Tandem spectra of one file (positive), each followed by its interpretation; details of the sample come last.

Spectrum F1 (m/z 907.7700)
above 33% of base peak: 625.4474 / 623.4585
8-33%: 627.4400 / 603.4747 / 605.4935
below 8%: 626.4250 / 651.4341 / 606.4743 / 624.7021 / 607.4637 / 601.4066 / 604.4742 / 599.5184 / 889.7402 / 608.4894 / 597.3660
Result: Composition C57H104NaO6+; not identified further. This scan alone may not settle the call. RT 1690 s.

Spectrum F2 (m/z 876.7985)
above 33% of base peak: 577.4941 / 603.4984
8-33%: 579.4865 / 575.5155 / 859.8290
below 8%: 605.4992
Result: Ion formula probably C55H106NO6+. Much of the strong signal is not assigned to this ion. RT 1691 s.

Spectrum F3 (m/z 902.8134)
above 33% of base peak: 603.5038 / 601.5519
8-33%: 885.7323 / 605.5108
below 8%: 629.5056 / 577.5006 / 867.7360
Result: Composition C57H108NO6+; not identified further. This scan alone may not settle the call. RT 1691 s.

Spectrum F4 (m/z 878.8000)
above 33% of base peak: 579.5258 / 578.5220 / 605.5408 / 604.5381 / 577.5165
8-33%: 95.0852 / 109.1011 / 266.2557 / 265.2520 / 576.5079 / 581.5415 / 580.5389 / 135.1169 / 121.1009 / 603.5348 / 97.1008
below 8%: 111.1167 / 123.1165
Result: Small ions: 135.1169 C10H15+, 121.1009 C9H13+, 109.1011 C8H13+, 97.1008 C7H13+, 95.0852 C7H11+. Formula: undetermined. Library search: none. RT 1691 s.

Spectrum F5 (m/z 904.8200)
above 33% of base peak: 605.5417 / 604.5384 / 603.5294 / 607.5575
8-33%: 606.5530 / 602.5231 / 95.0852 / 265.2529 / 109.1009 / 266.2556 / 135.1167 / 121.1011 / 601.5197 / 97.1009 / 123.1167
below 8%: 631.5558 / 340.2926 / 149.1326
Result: Composition C57H108NO6+; not identified further. What was isolated is the M+2 isotope of that ion. RT 1692 s.

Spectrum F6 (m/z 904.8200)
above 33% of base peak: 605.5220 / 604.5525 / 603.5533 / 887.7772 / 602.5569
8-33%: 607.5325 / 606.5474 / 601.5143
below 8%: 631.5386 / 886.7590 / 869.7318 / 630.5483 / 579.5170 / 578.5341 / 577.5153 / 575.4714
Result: Ion formula probably C57H108NO6+. What was isolated is the M+2 isotope of that ion. RT 1692 s.

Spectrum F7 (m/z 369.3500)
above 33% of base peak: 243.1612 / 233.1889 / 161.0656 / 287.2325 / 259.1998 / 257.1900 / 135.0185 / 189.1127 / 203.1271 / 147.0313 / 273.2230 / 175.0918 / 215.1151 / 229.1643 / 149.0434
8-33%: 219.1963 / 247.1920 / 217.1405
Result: Ion formula probably C27H45+. This scan alone may not settle the call. Much of the strong signal is not assigned to this ion. RT 1693 s.

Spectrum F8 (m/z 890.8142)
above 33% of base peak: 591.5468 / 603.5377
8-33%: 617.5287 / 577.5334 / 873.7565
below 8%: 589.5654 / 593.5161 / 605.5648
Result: Ion formula probably C56H108NO6+. RT 1694 s.

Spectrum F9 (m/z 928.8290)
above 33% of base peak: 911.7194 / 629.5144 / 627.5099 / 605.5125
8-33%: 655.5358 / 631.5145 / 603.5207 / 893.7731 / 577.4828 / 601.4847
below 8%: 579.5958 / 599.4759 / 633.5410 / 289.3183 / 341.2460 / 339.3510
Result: Ion formula probably C59H110NO6+. Much of the strong signal is not assigned to this ion. RT 1696 s.

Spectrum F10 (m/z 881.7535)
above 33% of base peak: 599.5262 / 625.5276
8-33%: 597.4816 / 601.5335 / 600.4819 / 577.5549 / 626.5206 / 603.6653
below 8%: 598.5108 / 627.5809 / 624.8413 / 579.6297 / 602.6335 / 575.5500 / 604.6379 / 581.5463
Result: Composition C55H102NaO6+; not identified further. This scan alone may not settle the call. RT 1696 s.

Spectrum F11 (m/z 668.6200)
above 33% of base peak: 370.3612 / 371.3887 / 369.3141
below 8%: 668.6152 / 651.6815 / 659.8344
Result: Ion formula probably C41H82NO5+. This scan alone may not settle the call. Much of the strong signal is not assigned to this ion. RT 1698 s.

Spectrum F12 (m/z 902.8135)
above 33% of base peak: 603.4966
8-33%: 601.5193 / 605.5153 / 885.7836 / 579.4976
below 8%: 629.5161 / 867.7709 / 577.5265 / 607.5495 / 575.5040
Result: Ion formula probably C57H108NO6+. RT 1701 s.

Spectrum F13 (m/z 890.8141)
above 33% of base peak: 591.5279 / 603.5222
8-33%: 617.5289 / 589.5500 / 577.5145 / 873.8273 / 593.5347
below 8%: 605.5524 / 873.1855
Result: Composition C56H108NO6+; not identified further. RT 1702 s.

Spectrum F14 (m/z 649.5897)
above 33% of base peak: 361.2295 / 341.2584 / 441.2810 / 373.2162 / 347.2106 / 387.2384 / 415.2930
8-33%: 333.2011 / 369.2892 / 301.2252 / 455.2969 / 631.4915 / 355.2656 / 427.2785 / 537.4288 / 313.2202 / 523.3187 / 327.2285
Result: Ion formula probably C45H77O2+. This scan alone may not settle the call. Much of the strong signal is not assigned to this ion. RT 1705 s.

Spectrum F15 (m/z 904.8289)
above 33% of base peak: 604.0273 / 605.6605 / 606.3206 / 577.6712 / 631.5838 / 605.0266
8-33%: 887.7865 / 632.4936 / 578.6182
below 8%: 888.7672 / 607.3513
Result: Ion formula probably C57H110NO6+. RT 1708 s.

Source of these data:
MS platform: LTQ Velos ETD
Run type: pooled QC
Method: LC-MS/MS lipidomics, positive mode
Title: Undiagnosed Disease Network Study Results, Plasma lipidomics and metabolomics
